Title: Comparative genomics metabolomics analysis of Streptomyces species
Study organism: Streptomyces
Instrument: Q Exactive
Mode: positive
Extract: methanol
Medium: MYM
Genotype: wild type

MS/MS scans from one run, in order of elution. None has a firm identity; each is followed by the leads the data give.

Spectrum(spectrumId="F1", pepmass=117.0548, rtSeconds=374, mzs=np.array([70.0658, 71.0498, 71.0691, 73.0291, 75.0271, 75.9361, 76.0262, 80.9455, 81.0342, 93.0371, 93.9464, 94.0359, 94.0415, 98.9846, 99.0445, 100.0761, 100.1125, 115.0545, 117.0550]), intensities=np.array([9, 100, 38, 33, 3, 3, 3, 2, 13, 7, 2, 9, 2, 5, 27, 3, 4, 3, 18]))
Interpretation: Likely formula C5H8O3 ([M+H]+, ion C5H9O3+).
Annotated peaks: 117.0550: precursor; 99.0445: C5H7O2+ (loss of H2O); 81.0342: C5H5O+ (loss of 2 H2O); 73.0291: C3H5O2+ (loss of C2H4O); 71.0498: C4H7O+ (loss of CH2O2)

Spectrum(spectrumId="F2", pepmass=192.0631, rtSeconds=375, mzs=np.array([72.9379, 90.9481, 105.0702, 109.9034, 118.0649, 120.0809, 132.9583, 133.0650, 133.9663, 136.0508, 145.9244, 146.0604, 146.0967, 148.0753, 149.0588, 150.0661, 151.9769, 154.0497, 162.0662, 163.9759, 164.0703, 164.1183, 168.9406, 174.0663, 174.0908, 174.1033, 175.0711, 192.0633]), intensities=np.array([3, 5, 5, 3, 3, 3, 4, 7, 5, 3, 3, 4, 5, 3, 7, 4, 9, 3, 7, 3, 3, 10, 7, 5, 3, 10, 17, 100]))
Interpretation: The ion is C8H11NNaO3+. This ion alone may not settle the call.

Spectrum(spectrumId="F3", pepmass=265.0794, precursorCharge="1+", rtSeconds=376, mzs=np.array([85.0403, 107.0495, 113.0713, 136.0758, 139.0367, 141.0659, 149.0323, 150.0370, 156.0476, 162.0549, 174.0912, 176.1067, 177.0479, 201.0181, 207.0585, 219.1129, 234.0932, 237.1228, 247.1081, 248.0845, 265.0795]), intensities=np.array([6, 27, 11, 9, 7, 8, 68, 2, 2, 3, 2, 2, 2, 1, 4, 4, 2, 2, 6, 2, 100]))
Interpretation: Likely Thymidine, Cc1cn(C2CC(O)C(CO)O2)c(=O)[nH]c1=O or a close isomer (C10H14N2O5, [M+Na]+).
Ranked candidates for C10H14N2O5 [M+Na]+: Thymidine, Cc1cn(C2CC(O)C(CO)O2)c(=O)[nH]c1=O 0.36; Cc1cn(C2OCC(O)C2CO)c(=O)nc1O 0.03; none of these 0.61
Annotated peaks: 265.0795: precursor; 162.0549: C9H8NO2+; 149.0323: C5H6N2NaO2+; 141.0659: C6H9N2O2+; 139.0367: C5H8NaO3+; 136.0758: C8H10NO+; 113.0713: C5H9N2O+; 107.0495: C7H7O+; 85.0403: C3H5N2O+

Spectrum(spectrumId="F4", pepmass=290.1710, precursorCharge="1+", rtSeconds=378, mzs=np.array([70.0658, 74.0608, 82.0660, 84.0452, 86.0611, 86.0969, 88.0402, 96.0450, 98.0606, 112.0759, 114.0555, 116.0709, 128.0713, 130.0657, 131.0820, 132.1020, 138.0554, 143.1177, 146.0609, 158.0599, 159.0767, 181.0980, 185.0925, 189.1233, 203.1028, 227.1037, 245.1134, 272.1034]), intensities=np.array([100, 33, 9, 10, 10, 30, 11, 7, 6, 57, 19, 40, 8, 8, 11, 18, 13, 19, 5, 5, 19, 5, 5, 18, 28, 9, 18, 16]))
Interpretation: Best ion formula, uncertain: C12H24N3O5+.
Annotated peaks: 245.1134: C10H17N2O5+ (loss of C2H7N); 227.1037: C10H15N2O4+ (loss of C2H9NO); 203.1028: C8H15N2O4+ (loss of C4H9NO); 189.1233: C8H17N2O3+; 185.0925: C8H13N2O3+; 181.0980: C9H13N2O2+; 159.0767: C6H11N2O3+; 158.0599: C10H8NO+; 146.0609: C9H8NO+; 143.1177: C7H15N2O+; 138.0554: C7H8NO2+; 132.1020: C6H14NO2+; 131.0820: C5H11N2O2+; 130.0657: C9H8N+; 128.0713: C6H10NO2+; 116.0709: C5H10NO2+; 114.0555: C5H8NO2+; 112.0759: C6H10NO+; 98.0606: C5H8NO+; 96.0450: C5H6NO+; 88.0402: C3H6NO2+; 86.0969: C5H12N+; 86.0611: C4H8NO+; 84.0452: C4H6NO+; 82.0660: C5H8N+; 74.0608: C3H8NO+; 70.0658: C4H8N+

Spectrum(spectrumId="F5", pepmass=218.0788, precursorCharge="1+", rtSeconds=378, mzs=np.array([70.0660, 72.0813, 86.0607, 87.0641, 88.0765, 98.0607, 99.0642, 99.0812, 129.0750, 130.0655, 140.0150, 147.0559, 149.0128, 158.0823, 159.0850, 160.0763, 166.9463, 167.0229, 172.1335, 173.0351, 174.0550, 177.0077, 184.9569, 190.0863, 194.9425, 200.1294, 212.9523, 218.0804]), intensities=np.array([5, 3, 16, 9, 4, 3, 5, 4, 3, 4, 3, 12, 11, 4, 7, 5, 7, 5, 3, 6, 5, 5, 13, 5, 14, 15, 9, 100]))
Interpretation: The ion is C10H13NNaO3+. This ion alone may not settle the call.

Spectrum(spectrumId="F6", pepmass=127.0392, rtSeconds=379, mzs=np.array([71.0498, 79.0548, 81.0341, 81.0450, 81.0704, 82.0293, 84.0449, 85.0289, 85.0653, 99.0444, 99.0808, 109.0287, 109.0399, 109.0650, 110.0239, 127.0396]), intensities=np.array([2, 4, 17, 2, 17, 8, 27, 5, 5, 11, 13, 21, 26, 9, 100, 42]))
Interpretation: The ion is C6H7O3+.

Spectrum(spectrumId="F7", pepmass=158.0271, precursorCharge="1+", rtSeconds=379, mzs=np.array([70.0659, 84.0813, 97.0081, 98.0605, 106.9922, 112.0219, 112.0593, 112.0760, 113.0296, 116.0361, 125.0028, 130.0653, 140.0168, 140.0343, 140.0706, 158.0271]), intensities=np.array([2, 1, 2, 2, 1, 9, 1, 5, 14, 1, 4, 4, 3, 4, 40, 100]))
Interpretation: Likely formula C6H7NO2S ([M+H]+, ion C6H8NO2S+).

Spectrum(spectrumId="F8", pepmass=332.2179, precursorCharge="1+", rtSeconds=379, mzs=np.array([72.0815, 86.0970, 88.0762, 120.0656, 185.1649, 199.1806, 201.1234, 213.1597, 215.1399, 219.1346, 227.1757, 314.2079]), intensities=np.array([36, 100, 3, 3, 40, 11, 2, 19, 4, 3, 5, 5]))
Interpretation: Likely formula C15H29N3O5 ([M+H]+, ion C15H30N3O5+). Likely class: Polypeptides.
Ranked candidates for C15H29N3O5 [M+H]+: Ile-Ile-Ser, CCC(C)C(N)C(=O)NC(C(=O)NC(CO)C(=O)O)C(C)CC 0.09; Ile-Leu-Ser, CCC(C)C(N)C(=O)NC(CC(C)C)C(=O)NC(CO)C(=O)O 0.08; Leu-Ile-Ser, CCC(C)C(NC(=O)C(N)CC(C)C)C(=O)NC(CO)C(=O)O 0.07; Leu-Leu-Ser, CC(C)CC(N)C(=O)NC(CC(C)C)C(=O)NC(CO)C(=O)O 0.05; none of these 0.71
Annotated peaks: 314.2079: C15H28N3O4+ (loss of H2O); 227.1757: C12H23N2O2+; 215.1399: C10H19N2O3+; 213.1597: C11H21N2O2+; 199.1806: C11H23N2O+; 185.1649: C10H21N2O+; 86.0970: C5H12N+; 72.0815: C4H10N+

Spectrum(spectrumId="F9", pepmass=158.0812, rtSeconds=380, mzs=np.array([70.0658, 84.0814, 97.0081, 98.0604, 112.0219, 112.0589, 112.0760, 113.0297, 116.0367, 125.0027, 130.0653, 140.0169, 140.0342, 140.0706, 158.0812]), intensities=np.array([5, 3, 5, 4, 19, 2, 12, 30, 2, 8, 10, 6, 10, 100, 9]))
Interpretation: Likely formula C7H11NO3 ([M+H]+, ion C7H12NO3+). A better scan would help confirm this.
Annotated peaks: 158.0812: precursor; 140.0706: C7H10NO2+ (loss of H2O); 112.0760: C6H10NO+ (loss of CH2O2); 98.0604: C5H8NO+ (loss of C2H4O2); 70.0658: C4H8N+ (loss of C3H4O3)

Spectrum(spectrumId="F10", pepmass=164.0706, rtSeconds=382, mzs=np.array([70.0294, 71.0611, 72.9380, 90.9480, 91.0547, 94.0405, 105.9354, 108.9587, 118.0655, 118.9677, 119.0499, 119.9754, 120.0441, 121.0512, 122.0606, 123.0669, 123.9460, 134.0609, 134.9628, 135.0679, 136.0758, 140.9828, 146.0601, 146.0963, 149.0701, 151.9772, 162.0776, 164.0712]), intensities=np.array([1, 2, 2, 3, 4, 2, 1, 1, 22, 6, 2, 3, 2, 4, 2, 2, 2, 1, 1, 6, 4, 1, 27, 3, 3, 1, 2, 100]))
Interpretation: Likely formula C9H9NO2 ([M+H]+, ion C9H10NO2+).
Annotated peaks: 164.0712: precursor; 146.0601: C9H8NO+ (loss of H2O); 136.0758: C8H10NO+ (loss of CO); 135.0679: C8H9NO+•; 134.0609: C8H8NO+ (loss of CH2O); 122.0606: C7H8NO+ (loss of C2H2O); 120.0441: C7H6NO+ (loss of C2H4O); 119.0499: C8H7O+ (loss of CH3NO); 118.0655: C8H8N+ (loss of CH2O2); 91.0547: C7H7+ (loss of C2H3NO2); 70.0294: C3H4NO+ (loss of C6H6O)

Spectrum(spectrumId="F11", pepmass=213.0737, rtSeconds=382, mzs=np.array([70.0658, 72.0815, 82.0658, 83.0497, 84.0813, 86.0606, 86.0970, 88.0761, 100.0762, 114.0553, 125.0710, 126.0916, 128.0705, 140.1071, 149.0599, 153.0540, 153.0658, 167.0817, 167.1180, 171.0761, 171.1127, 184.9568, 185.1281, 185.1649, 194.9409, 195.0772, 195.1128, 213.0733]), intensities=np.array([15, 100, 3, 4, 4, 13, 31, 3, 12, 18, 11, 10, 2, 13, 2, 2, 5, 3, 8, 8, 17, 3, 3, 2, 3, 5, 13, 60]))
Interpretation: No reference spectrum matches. Formula: undetermined.

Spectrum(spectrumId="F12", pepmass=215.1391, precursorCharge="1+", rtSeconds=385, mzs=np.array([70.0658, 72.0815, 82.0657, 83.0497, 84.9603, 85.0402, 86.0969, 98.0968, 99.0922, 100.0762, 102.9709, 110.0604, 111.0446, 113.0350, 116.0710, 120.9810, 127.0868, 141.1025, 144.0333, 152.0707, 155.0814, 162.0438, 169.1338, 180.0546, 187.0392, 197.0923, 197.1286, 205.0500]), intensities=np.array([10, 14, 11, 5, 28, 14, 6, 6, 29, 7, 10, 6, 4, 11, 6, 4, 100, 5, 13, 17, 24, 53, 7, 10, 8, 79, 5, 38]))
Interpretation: Likely formula C10H18N2O3 ([M+H]+, ion C10H19N2O3+). Much of the strong signal is not assigned to this ion.

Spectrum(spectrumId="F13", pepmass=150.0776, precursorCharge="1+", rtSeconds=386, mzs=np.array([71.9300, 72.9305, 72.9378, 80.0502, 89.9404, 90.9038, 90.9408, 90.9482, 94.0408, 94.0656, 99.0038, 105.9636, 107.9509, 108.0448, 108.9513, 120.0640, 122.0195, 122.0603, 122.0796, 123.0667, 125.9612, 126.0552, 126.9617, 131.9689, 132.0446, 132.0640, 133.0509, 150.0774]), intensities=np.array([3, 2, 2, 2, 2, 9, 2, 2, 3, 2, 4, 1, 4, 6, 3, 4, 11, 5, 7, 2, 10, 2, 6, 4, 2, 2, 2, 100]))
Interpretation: Best ion formula, uncertain: C6H8N5+.

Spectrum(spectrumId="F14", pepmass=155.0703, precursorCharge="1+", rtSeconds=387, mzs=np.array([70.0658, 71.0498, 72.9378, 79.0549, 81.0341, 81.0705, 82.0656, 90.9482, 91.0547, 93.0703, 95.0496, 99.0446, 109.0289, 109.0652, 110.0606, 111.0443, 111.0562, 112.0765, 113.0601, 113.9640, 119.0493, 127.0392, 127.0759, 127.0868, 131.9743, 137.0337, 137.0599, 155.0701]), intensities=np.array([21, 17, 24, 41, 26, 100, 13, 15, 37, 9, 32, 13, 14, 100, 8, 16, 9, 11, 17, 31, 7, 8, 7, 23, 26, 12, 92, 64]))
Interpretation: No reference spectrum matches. Formula: undetermined. Losses from the precursor: H2O to 137.0599, CH2O2 to 109.0652, CH2O2 + H2O to 91.0547, C2H2O3 to 81.0705. Small ions: 127.0759 C7H11O2+, 127.0392 C6H7O3+, 113.0601 C6H9O2+, 111.0443 C6H7O2+, 110.0606 C6H8NO+, 109.0652 C7H9O+, 109.0289 C6H5O2+, 99.0446 C5H7O2+, 95.0496 C6H7O+, 93.0703 C7H9+, 91.0547 C7H7+, 82.0656 C5H8N+, 81.0705 C6H9+, 81.0341 C5H5O+, 79.0549 C6H7+, 71.0498 C4H7O+. Commonly read as 91.0547 (benzyl or tropylium), though other structures fit.

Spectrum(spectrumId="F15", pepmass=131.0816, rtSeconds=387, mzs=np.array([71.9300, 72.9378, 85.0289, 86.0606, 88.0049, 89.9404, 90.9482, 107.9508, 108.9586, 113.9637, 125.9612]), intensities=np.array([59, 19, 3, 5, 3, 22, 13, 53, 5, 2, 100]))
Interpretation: Best ion formula, uncertain: C5H11N2O2+. A better scan would help confirm this. Much of the strong signal is not assigned to this ion.

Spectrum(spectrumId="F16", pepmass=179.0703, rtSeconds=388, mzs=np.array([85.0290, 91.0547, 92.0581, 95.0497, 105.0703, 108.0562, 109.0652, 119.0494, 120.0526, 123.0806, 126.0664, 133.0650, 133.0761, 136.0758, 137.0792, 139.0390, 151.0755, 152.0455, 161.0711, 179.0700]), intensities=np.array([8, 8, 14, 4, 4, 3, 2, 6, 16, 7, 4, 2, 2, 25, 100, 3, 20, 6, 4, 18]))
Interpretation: The ion is C10H11O3+. A better scan would help confirm this. Much of the strong signal is not assigned to this ion.

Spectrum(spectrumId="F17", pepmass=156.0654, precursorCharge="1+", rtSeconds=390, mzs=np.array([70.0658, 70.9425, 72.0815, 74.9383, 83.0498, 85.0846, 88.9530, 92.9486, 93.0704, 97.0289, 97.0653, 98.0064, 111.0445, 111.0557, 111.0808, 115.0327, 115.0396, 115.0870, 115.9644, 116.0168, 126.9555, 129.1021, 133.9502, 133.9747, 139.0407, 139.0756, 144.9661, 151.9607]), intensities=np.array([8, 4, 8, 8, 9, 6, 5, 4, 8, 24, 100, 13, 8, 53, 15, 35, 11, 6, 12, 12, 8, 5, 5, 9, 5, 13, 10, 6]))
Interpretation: Best ion formula, uncertain: C7H10NO3+. Much of the strong signal is not assigned to this ion.

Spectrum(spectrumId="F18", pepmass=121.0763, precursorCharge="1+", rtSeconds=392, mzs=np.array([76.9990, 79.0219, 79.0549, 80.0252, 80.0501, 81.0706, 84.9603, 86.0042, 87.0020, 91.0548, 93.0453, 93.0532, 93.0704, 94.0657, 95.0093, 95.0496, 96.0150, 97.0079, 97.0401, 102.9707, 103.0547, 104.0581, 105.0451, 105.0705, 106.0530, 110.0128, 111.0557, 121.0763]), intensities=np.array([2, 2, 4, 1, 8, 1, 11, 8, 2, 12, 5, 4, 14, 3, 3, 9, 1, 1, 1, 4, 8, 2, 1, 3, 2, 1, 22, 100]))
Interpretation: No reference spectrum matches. Formula: undetermined. Losses from the precursor: HCN to 94.0657, C2H4 to 93.0453. Small ions: 94.0657 C6H8N+, 93.0704 C7H9+, 93.0453 C5H5N2+, 91.0548 C7H7+, 80.0501 C5H6N+, 79.0549 C6H7+. Commonly read as 91.0548 (benzyl or tropylium), though other structures fit.

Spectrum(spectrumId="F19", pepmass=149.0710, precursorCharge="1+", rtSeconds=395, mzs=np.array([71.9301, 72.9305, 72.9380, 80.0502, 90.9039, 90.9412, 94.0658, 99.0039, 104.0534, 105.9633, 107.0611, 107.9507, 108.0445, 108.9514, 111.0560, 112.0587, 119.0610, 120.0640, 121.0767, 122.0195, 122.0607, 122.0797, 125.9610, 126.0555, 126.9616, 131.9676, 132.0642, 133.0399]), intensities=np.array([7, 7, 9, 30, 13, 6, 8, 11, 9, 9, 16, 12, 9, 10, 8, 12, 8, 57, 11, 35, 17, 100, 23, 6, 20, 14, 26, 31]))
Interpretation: Best ion formula, uncertain: C8H9N2O+. Much of the strong signal is not assigned to this ion.
